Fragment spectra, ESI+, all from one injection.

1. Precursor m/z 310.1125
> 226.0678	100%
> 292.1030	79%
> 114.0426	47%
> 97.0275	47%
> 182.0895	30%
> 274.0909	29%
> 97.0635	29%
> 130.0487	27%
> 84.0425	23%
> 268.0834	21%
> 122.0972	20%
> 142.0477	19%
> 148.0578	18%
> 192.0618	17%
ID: Likely formula C11H19NO9 ([M+H]+, ion C11H20NO9+). Confidence 0.77. RT = 52.6 min.
Possible structures for C11H19NO9 [M+H]+ (probability): Aceneuramic acid, CC(=O)NC(C(O)CC(=O)C(=O)O)C(O)C(O)C(O)CO (10%) | N-acetylneuraminate, CC(=O)NC1C(O)CC(O)(C(=O)O)OC1C(O)C(O)CO (6%) | CC(=O)NC(C(O)C(O)CO)C1OC(O)(C(=O)O)CC1O (6%) | something else (78%)
Peaks: 292.1030 C11H18NO8+ | 274.0909 C11H16NO7+ | 130.0487 C5H8NO3+ | 122.0972 C8H12N+ | 97.0275 C5H5O2+

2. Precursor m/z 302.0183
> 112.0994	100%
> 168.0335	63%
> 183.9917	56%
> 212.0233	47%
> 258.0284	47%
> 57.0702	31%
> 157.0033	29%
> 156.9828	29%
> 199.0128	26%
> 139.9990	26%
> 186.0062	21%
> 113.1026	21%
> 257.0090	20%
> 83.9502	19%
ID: Precursor loses CO2 to 258.0284. Low-mass fragments fit 57.0702 C4H9+. No confident formula. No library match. RT = 50.8 min

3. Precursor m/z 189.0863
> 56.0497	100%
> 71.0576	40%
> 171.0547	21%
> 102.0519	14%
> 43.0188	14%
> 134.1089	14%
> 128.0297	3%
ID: Likely formula C7H12N2O4 ([M+H]+, ion C7H13N2O4+). Class: Carboxylic acids and derivatives. Confidence 0.87. RT = 46.2 min.
Peaks: 56.0497 C3H6N+ | 43.0188 C2H3O+

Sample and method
Sample origin: Homo sapiens
Instrument: 6545 Q-TOF LC/MS
Project: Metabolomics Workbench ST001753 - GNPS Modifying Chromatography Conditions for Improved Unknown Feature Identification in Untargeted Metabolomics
